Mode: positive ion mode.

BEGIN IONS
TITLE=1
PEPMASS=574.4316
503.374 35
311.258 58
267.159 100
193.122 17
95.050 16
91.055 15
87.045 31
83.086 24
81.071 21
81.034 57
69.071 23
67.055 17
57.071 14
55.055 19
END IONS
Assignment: Ion formula probably C31H60NO8+. Energy setting: 27.5.
Fragment ions: 503.374 C31H51O5+ (loss of H9NO3); 311.258 C19H35O3+; 267.159 C15H23O4+; 193.122 C12H17O2+; 95.050 C6H7O+; 91.055 C7H7+; 87.045 C4H7O2+; 83.086 C6H11+; 81.071 C6H9+; 81.034 C5H5O+; 69.071 C5H9+; 67.055 C5H7+; 57.071 C4H9+; 55.055 C4H7+

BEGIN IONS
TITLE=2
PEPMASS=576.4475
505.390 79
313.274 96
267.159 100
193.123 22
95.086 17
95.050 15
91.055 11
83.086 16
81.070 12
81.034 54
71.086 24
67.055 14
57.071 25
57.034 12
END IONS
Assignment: Ion formula probably C31H62NO8+. Energy setting: 27.5.
Fragment ions: 505.390 C31H53O5+ (loss of H9NO3); 313.274 C19H37O3+; 267.159 C15H23O4+; 193.123 C12H17O2+; 95.086 C7H11+; 95.050 C6H7O+; 91.055 C7H7+; 83.086 C6H11+; 81.070 C6H9+; 81.034 C5H5O+; 71.086 C5H11+; 67.055 C5H7+; 57.071 C4H9+; 57.034 C3H5O+

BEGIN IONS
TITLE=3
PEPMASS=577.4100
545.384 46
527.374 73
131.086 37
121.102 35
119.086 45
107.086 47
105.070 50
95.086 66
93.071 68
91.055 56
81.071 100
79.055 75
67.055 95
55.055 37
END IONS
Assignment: Likely formula C34H56O7 ([M+H]+, ion C34H57O7+). Energy setting: 27.5.
Fragment ions: 545.384 C33H53O6+ (loss of CH4O); 527.374 C33H51O5+ (loss of CH6O2); 131.086 C10H11+; 121.102 C9H13+; 119.086 C9H11+; 107.086 C8H11+; 105.070 C8H9+; 95.086 C7H11+; 93.071 C7H9+; 91.055 C7H7+; 81.071 C6H9+; 79.055 C6H7+; 67.055 C5H7+; 55.055 C4H7+

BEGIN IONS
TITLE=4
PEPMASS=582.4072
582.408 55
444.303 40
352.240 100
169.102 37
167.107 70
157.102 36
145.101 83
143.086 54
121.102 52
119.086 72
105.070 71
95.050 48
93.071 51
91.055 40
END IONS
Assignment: By mass alone: 169.102 C13H13+, 157.102 C12H13+, 145.101 C11H13+, 143.086 C11H11+, 121.102 C9H13+, 119.086 C9H11+, 105.070 C8H9+, 95.050 C6H7O+, 93.071 C7H9+, 91.055 C7H7+. No confident formula. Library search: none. Energy setting: 27.5.

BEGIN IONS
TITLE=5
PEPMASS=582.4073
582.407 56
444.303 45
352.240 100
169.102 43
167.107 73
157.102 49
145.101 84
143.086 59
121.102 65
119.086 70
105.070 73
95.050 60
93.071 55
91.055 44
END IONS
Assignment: By mass alone: 169.102 C13H13+, 157.102 C12H13+, 145.101 C11H13+, 143.086 C11H11+, 121.102 C9H13+, 119.086 C9H11+, 105.070 C8H9+, 95.050 C6H7O+, 93.071 C7H9+, 91.055 C7H7+. Tentative formulas, best first: C36H57NO3P+ 0.09. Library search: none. Energy setting: 27.5.

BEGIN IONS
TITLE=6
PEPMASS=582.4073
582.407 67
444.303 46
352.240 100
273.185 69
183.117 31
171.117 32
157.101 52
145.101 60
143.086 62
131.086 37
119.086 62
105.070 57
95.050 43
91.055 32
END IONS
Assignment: By mass alone: 171.117 C13H15+, 157.101 C12H13+, 145.101 C11H13+, 143.086 C11H11+, 131.086 C10H11+, 119.086 C9H11+, 105.070 C8H9+, 95.050 C6H7O+, 91.055 C7H7+. No confident formula. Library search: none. Energy setting: 27.5.

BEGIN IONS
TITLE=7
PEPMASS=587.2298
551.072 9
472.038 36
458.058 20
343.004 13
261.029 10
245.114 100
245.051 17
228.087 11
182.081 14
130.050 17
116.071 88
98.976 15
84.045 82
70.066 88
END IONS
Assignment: By mass alone: 130.050 C5H8NO3+, 116.071 C5H10NO2+. No confident formula. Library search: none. Energy setting: 27.5.

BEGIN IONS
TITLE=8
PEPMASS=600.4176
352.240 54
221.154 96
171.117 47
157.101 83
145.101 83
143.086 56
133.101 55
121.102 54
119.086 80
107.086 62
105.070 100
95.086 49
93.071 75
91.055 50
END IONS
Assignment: By mass alone: 171.117 C13H15+, 157.101 C12H13+, 145.101 C11H13+, 143.086 C11H11+, 133.101 C10H13+, 121.102 C9H13+, 119.086 C9H11+, 107.086 C8H11+, 105.070 C8H9+, 95.086 C7H11+, 93.071 C7H9+, 91.055 C7H7+. Tentative formulas, best first: C36H59NO4P+ 0.15. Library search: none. Energy setting: 27.5.

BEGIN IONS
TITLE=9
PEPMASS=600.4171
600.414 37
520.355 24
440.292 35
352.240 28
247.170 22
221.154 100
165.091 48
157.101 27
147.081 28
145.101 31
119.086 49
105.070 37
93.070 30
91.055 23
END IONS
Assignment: By mass alone: 157.101 C12H13+, 145.101 C11H13+, 119.086 C9H11+, 105.070 C8H9+, 93.070 C7H9+. No confident formula. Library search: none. Energy setting: 27.5.

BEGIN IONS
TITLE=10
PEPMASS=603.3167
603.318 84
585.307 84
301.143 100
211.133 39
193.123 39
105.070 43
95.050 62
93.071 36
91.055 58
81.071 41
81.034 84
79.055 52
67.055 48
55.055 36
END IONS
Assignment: Ion formula probably C33H47O10+. Energy setting: 27.5.
Fragment ions: 603.318 C33H47O10+ (precursor); 585.307 C33H45O9+ (loss of H2O); 301.143 C18H21O4+; 211.133 C12H19O3+; 193.123 C12H17O2+; 105.070 C8H9+; 95.050 C6H7O+; 93.071 C7H9+; 91.055 C7H7+; 81.071 C6H9+; 81.034 C5H5O+; 79.055 C6H7+; 67.055 C5H7+; 55.055 C4H7+

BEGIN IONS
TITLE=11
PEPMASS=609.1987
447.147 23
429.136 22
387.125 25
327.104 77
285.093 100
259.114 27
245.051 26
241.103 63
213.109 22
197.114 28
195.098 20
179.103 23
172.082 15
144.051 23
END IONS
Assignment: Precursor loses C6H10O5 to 447.147, C6H12O6 to 429.136, C12H20O10 to 285.093. No confident formula. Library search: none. Energy setting: 27.5.

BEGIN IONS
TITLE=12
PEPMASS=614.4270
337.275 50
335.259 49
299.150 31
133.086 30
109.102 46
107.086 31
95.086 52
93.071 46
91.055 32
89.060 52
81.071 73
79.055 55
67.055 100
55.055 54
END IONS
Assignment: Ion formula probably C33H60NO9+. Energy setting: 27.5.
Fragment ions: 337.275 C21H37O3+; 335.259 C21H35O3+; 299.150 C15H23O6+; 109.102 C8H13+; 107.086 C8H11+; 95.086 C7H11+; 93.071 C7H9+; 91.055 C7H7+; 81.071 C6H9+; 79.055 C6H7+; 67.055 C5H7+; 55.055 C4H7+

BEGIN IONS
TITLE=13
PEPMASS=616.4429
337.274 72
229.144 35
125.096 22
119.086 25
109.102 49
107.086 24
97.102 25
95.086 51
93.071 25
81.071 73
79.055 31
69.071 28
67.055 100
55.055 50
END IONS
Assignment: Likely formula C33H58O9 ([M+NH4]+, ion C33H62NO9+). Energy setting: 27.5.
Fragment ions: 337.274 C21H37O3+; 229.144 C12H21O4+; 125.096 C8H13O+; 119.086 C9H11+; 109.102 C8H13+; 107.086 C8H11+; 97.102 C7H13+; 95.086 C7H11+; 93.071 C7H9+; 81.071 C6H9+; 79.055 C6H7+; 69.071 C5H9+; 67.055 C5H7+; 55.055 C4H7+

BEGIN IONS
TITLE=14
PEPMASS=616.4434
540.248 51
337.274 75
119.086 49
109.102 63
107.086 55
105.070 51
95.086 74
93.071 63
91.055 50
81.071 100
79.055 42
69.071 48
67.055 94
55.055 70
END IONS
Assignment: Likely formula C33H58O9 ([M+NH4]+, ion C33H62NO9+). Energy setting: 27.5.
Fragment ions: 337.274 C21H37O3+; 119.086 C9H11+; 109.102 C8H13+; 107.086 C8H11+; 105.070 C8H9+; 95.086 C7H11+; 93.071 C7H9+; 91.055 C7H7+; 81.071 C6H9+; 79.055 C6H7+; 69.071 C5H9+; 67.055 C5H7+; 55.055 C4H7+

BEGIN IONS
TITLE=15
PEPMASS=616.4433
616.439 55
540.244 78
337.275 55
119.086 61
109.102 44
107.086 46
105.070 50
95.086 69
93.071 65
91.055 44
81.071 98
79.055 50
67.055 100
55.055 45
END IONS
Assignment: By mass alone: 119.086 C9H11+, 109.102 C8H13+, 107.086 C8H11+, 105.070 C8H9+, 95.086 C7H11+, 93.071 C7H9+, 91.055 C7H7+. No confident formula. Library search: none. Energy setting: 27.5.

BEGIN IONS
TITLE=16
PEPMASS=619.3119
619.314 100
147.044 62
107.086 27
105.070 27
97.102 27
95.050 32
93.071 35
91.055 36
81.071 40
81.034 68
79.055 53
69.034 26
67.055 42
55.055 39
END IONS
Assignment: Ion formula probably C33H47O11+. Energy setting: 27.5.
Fragment ions: 619.314 C33H47O11+ (precursor); 147.044 C9H7O2+; 107.086 C8H11+; 105.070 C8H9+; 97.102 C7H13+; 95.050 C6H7O+; 93.071 C7H9+; 91.055 C7H7+; 81.071 C6H9+; 81.034 C5H5O+; 79.055 C6H7+; 69.034 C4H5O+; 67.055 C5H7+; 55.055 C4H7+

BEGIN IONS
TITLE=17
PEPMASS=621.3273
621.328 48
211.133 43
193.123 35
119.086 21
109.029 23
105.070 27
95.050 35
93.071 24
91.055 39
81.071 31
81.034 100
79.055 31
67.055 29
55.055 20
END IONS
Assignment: Ion formula probably C33H49O11+. Energy setting: 27.5.
Fragment ions: 621.328 C33H49O11+ (precursor); 211.133 C12H19O3+; 193.123 C12H17O2+; 119.086 C9H11+; 109.029 C6H5O2+; 105.070 C8H9+; 95.050 C6H7O+; 93.071 C7H9+; 91.055 C7H7+; 81.071 C6H9+; 81.034 C5H5O+; 79.055 C6H7+; 67.055 C5H7+; 55.055 C4H7+

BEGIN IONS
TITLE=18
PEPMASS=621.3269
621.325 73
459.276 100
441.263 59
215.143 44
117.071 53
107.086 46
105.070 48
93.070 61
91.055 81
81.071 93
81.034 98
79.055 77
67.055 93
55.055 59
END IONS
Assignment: Ion formula probably C33H49O11+. Energy setting: 27.5.
Fragment ions: 621.325 C33H49O11+ (precursor); 459.276 C27H39O6+; 215.143 C15H19O+; 117.071 C9H9+; 107.086 C8H11+; 105.070 C8H9+; 93.070 C7H9+; 91.055 C7H7+; 81.071 C6H9+; 81.034 C5H5O+; 79.055 C6H7+; 67.055 C5H7+; 55.055 C4H7+

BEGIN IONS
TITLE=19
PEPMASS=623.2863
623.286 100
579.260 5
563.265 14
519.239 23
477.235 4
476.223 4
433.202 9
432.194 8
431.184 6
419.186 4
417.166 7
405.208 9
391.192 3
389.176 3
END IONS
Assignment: Ion formula probably C36H39N4O6+. Energy setting: 27.5.
Fragment ions: 623.286 C36H39N4O6+ (precursor); 579.260 C34H35N4O5+ (loss of C2H4O); 563.265 C34H35N4O4+ (loss of C2H4O2); 519.239 C32H31N4O3+; 477.235 C35H29N2+; 476.223 C32H30NO3+; 433.202 C27H29O5+; 432.194 C25H26N3O4+; 431.184 C25H25N3O4+•; 419.186 C26H27O5+; 417.166 C33H21+

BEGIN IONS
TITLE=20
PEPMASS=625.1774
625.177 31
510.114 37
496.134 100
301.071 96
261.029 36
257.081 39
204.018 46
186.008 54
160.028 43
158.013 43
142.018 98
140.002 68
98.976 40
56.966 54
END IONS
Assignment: Precursor loses C5H7NO3 to 496.134, C12H20O10 to 301.071. No confident formula. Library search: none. Energy setting: 27.5.

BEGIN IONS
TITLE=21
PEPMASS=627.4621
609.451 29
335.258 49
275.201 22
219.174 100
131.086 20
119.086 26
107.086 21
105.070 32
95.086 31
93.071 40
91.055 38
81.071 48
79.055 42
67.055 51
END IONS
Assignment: Ion formula probably C39H63O6+. Energy setting: 27.5.
Fragment ions: 609.451 C39H61O5+ (loss of H2O); 335.258 C21H35O3+; 275.201 C18H27O2+; 219.174 C15H23O+; 131.086 C10H11+; 119.086 C9H11+; 107.086 C8H11+; 105.070 C8H9+; 95.086 C7H11+; 93.071 C7H9+; 91.055 C7H7+; 81.071 C6H9+; 79.055 C6H7+; 67.055 C5H7+

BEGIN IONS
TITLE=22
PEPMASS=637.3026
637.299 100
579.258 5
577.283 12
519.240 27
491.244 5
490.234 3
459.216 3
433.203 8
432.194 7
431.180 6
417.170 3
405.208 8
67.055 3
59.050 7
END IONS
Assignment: Precursor loses C2H4O2 to 577.283. No confident formula. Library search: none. Energy setting: 27.5.

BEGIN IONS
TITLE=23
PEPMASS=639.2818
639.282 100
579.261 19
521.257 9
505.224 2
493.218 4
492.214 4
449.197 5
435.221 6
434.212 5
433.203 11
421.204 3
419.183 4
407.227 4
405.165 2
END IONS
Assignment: Ion formula probably C36H39N4O7+. Energy setting: 27.5.
Fragment ions: 639.282 C36H39N4O7+ (precursor); 579.261 C34H35N4O5+ (loss of C2H4O2); 492.214 C27H30N3O6+; 435.221 C30H29NO2+•; 434.212 C30H28NO2+; 433.203 C28H25N4O+; 421.204 C27H25N4O+; 419.183 C21H27N2O7+
Possible structures for C36H38N4O7 [M+H]+ (probability): CCC1=C(C)C2=NC1=CC1=NC3=C(C4=NC(=CC5=NC(=C2)C(C)=C5C)C(C)C4CCC(=O)OC)C(OC)(C(=O)OC)OC(=O)C3=C1C (in silico): 6%; C=CC1=C(C)C2=CC3=NC(=C(C)C3=CO)C=C3NC(=C(CC(=O)OC)C4=NC(=CC1=N2)C(C)=C4C(=O)OC)C(CCC(=O)OC)C3C: 4%; other: 90%

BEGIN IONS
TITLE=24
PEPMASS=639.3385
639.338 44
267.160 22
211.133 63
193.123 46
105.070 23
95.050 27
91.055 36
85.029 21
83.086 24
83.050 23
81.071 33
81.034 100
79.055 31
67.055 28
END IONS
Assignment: Ion formula probably C33H51O12+. Energy setting: 27.5.
Fragment ions: 639.338 C33H51O12+ (precursor); 267.160 C15H23O4+; 211.133 C12H19O3+; 193.123 C12H17O2+; 105.070 C8H9+; 95.050 C6H7O+; 91.055 C7H7+; 85.029 C4H5O2+; 83.086 C6H11+; 83.050 C5H7O+; 81.071 C6H9+; 81.034 C5H5O+; 79.055 C6H7+; 67.055 C5H7+

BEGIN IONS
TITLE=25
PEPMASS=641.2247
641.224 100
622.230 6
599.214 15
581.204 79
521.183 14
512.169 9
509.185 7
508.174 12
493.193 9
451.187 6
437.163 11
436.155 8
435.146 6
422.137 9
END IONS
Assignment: Likely formula C34H32N4O9 ([M+H]+, ion C34H33N4O9+). Energy setting: 27.5.
Fragment ions: 641.224 C34H33N4O9+ (precursor); 599.214 C32H31N4O8+ (loss of C2H2O); 581.204 C32H29N4O7+ (loss of C2H4O2); 512.169 C25H26N3O9+; 451.187 C25H27N2O6+; 436.155 C28H22NO4+

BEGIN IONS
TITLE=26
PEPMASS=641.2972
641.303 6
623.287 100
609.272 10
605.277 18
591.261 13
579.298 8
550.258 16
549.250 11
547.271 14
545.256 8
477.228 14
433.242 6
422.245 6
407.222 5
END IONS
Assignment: Likely formula C36H40N4O7 ([M+H]+, ion C36H41N4O7+). Likely class: Tetrapyrroles and derivatives. Energy setting: 27.5.
Fragment ions: 641.303 C36H41N4O7+ (precursor); 623.287 C36H39N4O6+ (loss of H2O); 609.272 C35H37N4O6+ (loss of CH4O); 605.277 C36H37N4O5+ (loss of 2 H2O); 591.261 C35H35N4O5+ (loss of CH6O2); 579.298 C35H39N4O4+ (loss of CH2O3); 550.258 C33H34N4O4+•; 549.250 C33H33N4O4+ (loss of C3H8O3); 422.245 C25H32N3O3+

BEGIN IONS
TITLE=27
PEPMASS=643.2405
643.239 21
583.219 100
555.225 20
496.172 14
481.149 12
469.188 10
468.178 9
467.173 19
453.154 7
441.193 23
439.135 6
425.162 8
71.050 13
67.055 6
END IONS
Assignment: Ion formula probably C34H35N4O9+. Energy setting: 27.5.
Fragment ions: 643.239 C34H35N4O9+ (precursor); 583.219 C32H31N4O7+ (loss of C2H4O2); 555.225 C31H31N4O6+ (loss of C3H4O3); 496.172 C25H26N3O8+; 481.149 C24H23N3O8+•; 467.173 C27H23N4O4+; 439.135 C31H19O3+; 425.162 C25H21N4O3+; 71.050 C4H7O+; 67.055 C5H7+

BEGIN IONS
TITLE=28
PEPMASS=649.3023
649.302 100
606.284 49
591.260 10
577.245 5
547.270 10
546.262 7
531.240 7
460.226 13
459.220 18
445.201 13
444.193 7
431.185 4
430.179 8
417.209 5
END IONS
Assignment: Tentative formulas, best first: C38H41N4O6+ 0.09. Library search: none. Energy setting: 27.5.

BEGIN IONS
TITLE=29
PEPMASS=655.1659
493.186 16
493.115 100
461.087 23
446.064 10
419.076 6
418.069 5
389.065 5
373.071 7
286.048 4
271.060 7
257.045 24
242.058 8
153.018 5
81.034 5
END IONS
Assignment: Ion formula probably C32H31O15+. Energy setting: 27.5.
Fragment ions: 493.186 C28H29O8+; 493.115 C26H21O10+; 461.087 C25H17O9+; 446.064 C24H14O9+•; 373.071 C22H13O6+; 271.060 C15H11O5+; 257.045 C14H9O5+; 153.018 C7H5O4+; 81.034 C5H5O+

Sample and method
Source given for the study: Juncus setchuensis
Mass spectrometer: Q Exactive
Project: Reference metabolome of Juncus setchuensis, several tissues, redundant spectra removed
